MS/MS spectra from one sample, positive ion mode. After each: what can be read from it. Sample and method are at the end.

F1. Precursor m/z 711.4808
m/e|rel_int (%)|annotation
79.054|6|C6H7+
80.948|2|
89.061|2|
123.117|2|
291.232|3|C19H31O2+
347.220|65|C19H32NaO4+
348.223|10|
403.246|16|C22H36NaO5+
404.248|3|
683.487|9|C40H68NaO7+ (CO lost)
684.488|2|
711.481|100|C41H68NaO8+ precursor
Annotation: Tentative composition C41H68NaO8+. (p = 0.66). Elutes at 6.5 min.

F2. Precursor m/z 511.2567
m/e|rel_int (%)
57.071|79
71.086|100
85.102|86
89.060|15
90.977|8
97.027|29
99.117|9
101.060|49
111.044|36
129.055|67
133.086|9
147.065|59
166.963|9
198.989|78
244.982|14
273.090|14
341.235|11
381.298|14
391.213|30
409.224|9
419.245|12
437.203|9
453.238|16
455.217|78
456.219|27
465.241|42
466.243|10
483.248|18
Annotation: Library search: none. No confident formula. Fragments with one fitting formula: 111.044 C6H7O2+, 101.060 C5H9O2+, 99.117 C7H15+, 89.060 C4H9O2+, 85.102 C6H13+, 71.086 C5H11+, 57.071 C4H9+. Commonly read as 89.060 (polyethylene glycol unit), though other structures fit. Elutes at 6.5 min.

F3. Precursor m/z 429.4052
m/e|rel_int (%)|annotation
57.071|14|C4H9+
69.071|12|C5H9+
71.086|14|C5H11+
81.071|27|C6H9+
83.086|28|C6H11+
91.058|14|
95.086|20|C7H11+
97.102|34|C7H13+
98.107|13|
102.092|22|C5H12NO+
109.102|26|C8H13+
111.081|8|C7H11O+
111.117|24|C8H15+
116.071|16|C5H10NO2+
121.102|15|C9H13+
123.117|32|
135.117|20|C10H15+
139.112|7|C9H15O+
149.133|17|C11H17+
161.030|66|
162.031|61|
163.027|62|
163.149|8|C12H19+
202.108|14|
303.305|37|C22H39+ (C3H14N2O3 lost)
321.316|53|C22H41O+ (C3H12N2O2 lost)
338.342|100|C22H44NO+ (C3H9NO2 lost)
339.347|22|
Annotation: Tentative composition C25H53N2O3+. A better scan would help confirm this. (p = 0.75). Elutes at 6.5 min.

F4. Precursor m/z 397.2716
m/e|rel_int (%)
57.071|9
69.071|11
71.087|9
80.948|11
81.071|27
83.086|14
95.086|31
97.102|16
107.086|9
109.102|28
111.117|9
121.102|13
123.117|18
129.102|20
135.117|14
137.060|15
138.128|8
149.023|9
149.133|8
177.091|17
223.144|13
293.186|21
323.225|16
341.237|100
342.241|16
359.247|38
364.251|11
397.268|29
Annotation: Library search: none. No confident formula. Fragments with one fitting formula: 149.133 C11H17+, 138.128 C9H16N+, 135.117 C10H15+, 121.102 C9H13+, 111.117 C8H15+, 109.102 C8H13+, 107.086 C8H11+, 97.102 C7H13+, 95.086 C7H11+, 83.086 C6H11+, 81.071 C6H9+, 71.087 C5H11+, 69.071 C5H9+, 57.071 C4H9+. Elutes at 6.5 min.

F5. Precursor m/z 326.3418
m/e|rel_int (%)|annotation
57.071|1|C4H9+
71.086|1|C5H11+
88.076|1|C4H10NO+
88.113|1|
89.060|1|
95.086|1|
98.985|4|
256.264|20|C16H34NO+ (C5H10 lost)
257.267|3|
326.342|100|C21H44NO+ precursor
Annotation: Likely formula C21H43NO ([M+H]+, ion C21H44NO+). Class: Fatty Acyls. (p = 0.96). Elutes at 6.5 min.
Structure candidates for C21H43NO [M+H]+, most likely first: amylamine-C16:0, CCCCCCCCCCCCCCCC(=O)NCCCCC (0.16); N-(3-methylbutyl)hexadecanamide, CCCCCCCCCCCCCCCC(=O)NCCC(C)C (0.10); CCCCCCCCCCCCCCCC(=O)NCC(C)CC (in silico) (0.06); not listed (0.68)

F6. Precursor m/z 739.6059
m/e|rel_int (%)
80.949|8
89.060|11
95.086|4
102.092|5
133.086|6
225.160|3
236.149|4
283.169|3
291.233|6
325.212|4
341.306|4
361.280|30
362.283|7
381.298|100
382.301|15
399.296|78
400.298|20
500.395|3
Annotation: Ion formula C42H84NaO8+; adduct and structure open. Elutes at 6.5 min.

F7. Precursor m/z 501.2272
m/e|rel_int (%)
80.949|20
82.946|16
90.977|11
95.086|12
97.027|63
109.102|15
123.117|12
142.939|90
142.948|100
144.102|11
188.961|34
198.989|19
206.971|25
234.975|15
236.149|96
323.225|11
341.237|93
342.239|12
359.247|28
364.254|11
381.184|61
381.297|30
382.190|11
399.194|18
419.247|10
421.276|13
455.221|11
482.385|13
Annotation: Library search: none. No confident formula. Fragments with one fitting formula: 109.102 C8H13+, 95.086 C7H11+. Elutes at 6.5 min.

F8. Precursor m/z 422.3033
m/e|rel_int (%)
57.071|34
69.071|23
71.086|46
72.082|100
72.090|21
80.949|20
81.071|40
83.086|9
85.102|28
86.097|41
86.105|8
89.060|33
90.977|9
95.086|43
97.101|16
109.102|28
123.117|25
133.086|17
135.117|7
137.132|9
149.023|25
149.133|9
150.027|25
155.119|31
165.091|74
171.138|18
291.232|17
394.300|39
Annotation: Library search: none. Candidate ion formulas, none certain: C21H45NO5P+ 0.22. Fragments with one fitting formula: 155.119 C8H15N2O+, 149.133 C11H17+, 137.132 C10H17+, 135.117 C10H15+, 109.102 C8H13+, 97.101 C7H13+, 95.086 C7H11+, 89.060 C4H9O2+, 86.097 C5H12N+, 85.102 C6H13+, 83.086 C6H11+, 81.071 C6H9+, 72.082 C4H10N+, 71.086 C5H11+, 69.071 C5H9+, 57.071 C4H9+. Commonly read as 89.060 (polyethylene glycol unit), 86.097 (leucine or isoleucine immonium), though other structures fit. Elutes at 6.5 min.

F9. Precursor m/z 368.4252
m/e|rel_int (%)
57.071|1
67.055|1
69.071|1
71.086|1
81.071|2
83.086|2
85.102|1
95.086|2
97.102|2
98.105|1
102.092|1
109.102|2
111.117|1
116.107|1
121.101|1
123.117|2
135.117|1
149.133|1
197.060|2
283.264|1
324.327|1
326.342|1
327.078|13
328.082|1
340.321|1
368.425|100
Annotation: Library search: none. No confident formula. Fragments with one fitting formula: 149.133 C11H17+, 135.117 C10H15+, 121.101 C9H13+, 116.107 C6H14NO+, 111.117 C8H15+, 109.102 C8H13+, 102.092 C5H12NO+, 97.102 C7H13+, 95.086 C7H11+, 85.102 C6H13+, 83.086 C6H11+, 81.071 C6H9+, 71.086 C5H11+, 69.071 C5H9+, 57.071 C4H9+. Elutes at 6.5 min.

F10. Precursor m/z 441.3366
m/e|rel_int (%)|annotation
59.061|4|
69.071|15|C5H9+
81.071|38|C6H9+
90.977|4|
93.071|6|C7H9+
95.086|20|C7H11+
107.086|7|C8H11+
109.102|13|C8H13+
119.086|3|
121.102|8|C9H13+
123.117|10|
135.081|4|
135.117|8|C10H15+
137.132|8|C10H17+
139.076|6|C8H11O2+
147.117|5|C11H15+
149.133|5|C11H17+
163.076|10|C10H11O2+
165.091|100|C10H13O2+
166.095|6|
171.005|5|
181.086|12|C10H13O3+
203.107|4|
205.123|15|C13H17O2+
219.138|4|C14H19O2+
231.139|5|C15H19O2+
315.157|16|
341.237|11|
Annotation: Likely formula C29H44O3 ([M+H]+, ion C29H45O3+). Class: Prenol lipids. (p = 0.79). Elutes at 6.5 min.
Structure candidates for C29H44O3 [M+H]+, most likely first: Vatiquinone, CC(C)=CCCC(C)=CCCC(C)=CCCC(C)(O)CCC1=C(C)C(=O)C(C)=C(C)C1=O (0.41); 13'-hydroxy-alpha-tocotrienol, CC(=CCCC(C)=CCCC(C)=CCCC1(C)CCc2c(C)c(O)c(C)c(C)c2O1)CO (0.13); CC(C)=CCCC(C)=CCCC(C)=CCCC1(C)CCc2c(CO)c(O)c(C)c(C)c2O1 (0.06); not listed (0.40)

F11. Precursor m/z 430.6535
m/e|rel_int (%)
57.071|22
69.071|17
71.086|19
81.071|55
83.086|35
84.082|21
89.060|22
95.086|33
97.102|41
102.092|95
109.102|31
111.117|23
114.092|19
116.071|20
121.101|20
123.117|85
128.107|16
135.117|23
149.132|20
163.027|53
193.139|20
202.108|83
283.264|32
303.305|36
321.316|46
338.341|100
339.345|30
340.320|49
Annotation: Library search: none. No confident formula. Fragments with one fitting formula: 149.132 C11H17+, 135.117 C10H15+, 121.101 C9H13+, 116.071 C5H10NO2+, 114.092 C6H12NO+, 111.117 C8H15+, 109.102 C8H13+, 102.092 C5H12NO+, 97.102 C7H13+, 95.086 C7H11+, 89.060 C4H9O2+, 84.082 C5H10N+, 83.086 C6H11+, 81.071 C6H9+, 71.086 C5H11+, 69.071 C5H9+, 57.071 C4H9+. Commonly read as 89.060 (polyethylene glycol unit), 84.082 (lysine or pipecolate immonium), though other structures fit. Elutes at 6.5 min.

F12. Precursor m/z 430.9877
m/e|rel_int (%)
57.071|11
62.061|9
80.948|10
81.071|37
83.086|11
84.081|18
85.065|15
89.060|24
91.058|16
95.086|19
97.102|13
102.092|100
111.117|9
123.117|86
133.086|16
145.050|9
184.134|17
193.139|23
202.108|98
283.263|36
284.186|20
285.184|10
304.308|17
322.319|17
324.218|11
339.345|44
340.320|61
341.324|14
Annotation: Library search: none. No confident formula. Fragments with one fitting formula: 111.117 C8H15+, 102.092 C5H12NO+, 97.102 C7H13+, 95.086 C7H11+, 89.060 C4H9O2+, 85.065 C5H9O+, 84.081 C5H10N+, 83.086 C6H11+, 81.071 C6H9+, 62.061 C2H8NO+, 57.071 C4H9+. Commonly read as 89.060 (polyethylene glycol unit), 84.081 (lysine or pipecolate immonium), though other structures fit. Elutes at 6.5 min.

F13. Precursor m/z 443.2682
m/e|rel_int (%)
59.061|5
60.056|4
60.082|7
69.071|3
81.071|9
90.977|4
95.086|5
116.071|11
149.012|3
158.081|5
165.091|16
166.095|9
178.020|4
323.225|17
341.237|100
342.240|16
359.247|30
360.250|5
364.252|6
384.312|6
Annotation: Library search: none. Candidate ion formulas, none certain: C21H39N4O4S+ 0.37. Fragments with one fitting formula: 116.071 C5H10NO2+, 81.071 C6H9+, 60.082 C3H10N+. Elutes at 6.6 min.

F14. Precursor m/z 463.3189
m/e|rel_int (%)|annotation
57.071|13|C4H9+
68.094|7|
68.099|4|
71.086|31|C5H11+
74.097|7|
80.949|9|
81.071|6|C6H9+
82.945|4|
83.086|3|
85.102|22|C6H13+
89.060|19|
90.977|8|
95.086|7|C7H11+
109.102|5|C8H13+
120.995|6|
123.117|5|
133.086|6|
149.024|32|C8H5O3+
167.034|4|
203.068|100|C10H12NaO3+
204.072|7|
383.227|7|
445.310|3|
463.318|49|C29H44NaO3+ precursor
Annotation: Likely formula C29H44O3 ([M+Na]+, ion C29H44NaO3+). (p = 0.77). Elutes at 6.6 min.

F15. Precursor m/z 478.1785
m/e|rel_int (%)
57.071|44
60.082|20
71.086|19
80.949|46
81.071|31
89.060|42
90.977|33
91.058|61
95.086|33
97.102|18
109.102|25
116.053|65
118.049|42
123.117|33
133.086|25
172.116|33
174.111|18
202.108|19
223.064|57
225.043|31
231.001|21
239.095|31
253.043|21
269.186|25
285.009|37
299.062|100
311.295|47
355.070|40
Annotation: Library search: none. No confident formula. Fragments with one fitting formula: 133.086 C6H13O3+, 109.102 C8H13+, 97.102 C7H13+, 95.086 C7H11+, 89.060 C4H9O2+, 81.071 C6H9+, 71.086 C5H11+, 60.082 C3H10N+, 57.071 C4H9+. Commonly read as 133.086 (polyethylene glycol unit), 89.060 (polyethylene glycol unit), though other structures fit. Elutes at 6.6 min.

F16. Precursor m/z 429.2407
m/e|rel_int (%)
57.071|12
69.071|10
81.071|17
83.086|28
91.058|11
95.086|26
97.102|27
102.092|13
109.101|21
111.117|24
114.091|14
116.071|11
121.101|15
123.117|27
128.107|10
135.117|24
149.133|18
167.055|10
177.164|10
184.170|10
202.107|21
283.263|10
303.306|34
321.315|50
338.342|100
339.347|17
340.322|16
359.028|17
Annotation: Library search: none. No confident formula. Fragments with one fitting formula: 149.133 C11H17+, 135.117 C10H15+, 128.107 C7H14NO+, 121.101 C9H13+, 116.071 C5H10NO2+, 111.117 C8H15+, 109.101 C8H13+, 102.092 C5H12NO+, 97.102 C7H13+, 95.086 C7H11+, 83.086 C6H11+, 81.071 C6H9+, 69.071 C5H9+, 57.071 C4H9+. Elutes at 6.6 min.

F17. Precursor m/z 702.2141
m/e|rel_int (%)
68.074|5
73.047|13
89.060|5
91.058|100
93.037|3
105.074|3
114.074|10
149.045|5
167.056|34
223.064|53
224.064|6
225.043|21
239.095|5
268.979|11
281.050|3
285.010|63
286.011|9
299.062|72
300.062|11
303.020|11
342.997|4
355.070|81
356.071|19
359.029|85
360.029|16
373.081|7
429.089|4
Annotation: Reads as siloxane background ion. (p = 0.95). Elutes at 6.6 min.

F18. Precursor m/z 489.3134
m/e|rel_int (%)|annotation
57.071|8|C4H9+
89.060|4|
91.055|29|C7H7+
106.066|3|
108.081|4|
120.081|4|
181.101|8|C14H13+
198.128|9|
265.063|14|C13H14O4P+
291.233|3|
321.125|66|C17H22O4P+ (C12H24 lost)
322.129|9|
377.188|100|C21H30O4P+ (C8H16 lost)
378.191|17|
390.279|4|
433.250|4|
Annotation: Likely formula C29H45O4P ([M+H]+, ion C29H46O4P+). A better scan would help confirm this. (p = 0.80). Elutes at 6.6 min.
Structure candidates for C29H45O4P [M+H]+, most likely first: bis(2,4-ditert-butylphenyl) methyl phosphate, COP(=O)(Oc1ccc(C(C)(C)C)cc1C(C)(C)C)Oc1ccc(C(C)(C)C)cc1C(C)(C)C (0.30); Cc1cc(C(C)(C)C)c(OP(=O)(O)Oc2ccc(C(C)(C)C)cc2C(C)(C)C)c(C(C)(C)C)c1 (in silico) (0.07); not listed (0.63)

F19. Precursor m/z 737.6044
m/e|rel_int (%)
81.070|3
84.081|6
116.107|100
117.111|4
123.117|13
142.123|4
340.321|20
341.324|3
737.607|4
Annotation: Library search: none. Candidate ion formulas, none certain: C43H81N2O7+ 0.65. If C43H81N2O7+: fragment formulas: 340.321 C21H42NO2+, 142.123 C8H16NO+, 116.107 C6H14NO+, 84.081 C5H10N+. Elutes at 6.6 min.

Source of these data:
Source: Mus musculus
Mass spectrometer: Q Exactive Plus
This injection: material: cells; strain: Neuro-2a; treatment: imidacloprid
Title: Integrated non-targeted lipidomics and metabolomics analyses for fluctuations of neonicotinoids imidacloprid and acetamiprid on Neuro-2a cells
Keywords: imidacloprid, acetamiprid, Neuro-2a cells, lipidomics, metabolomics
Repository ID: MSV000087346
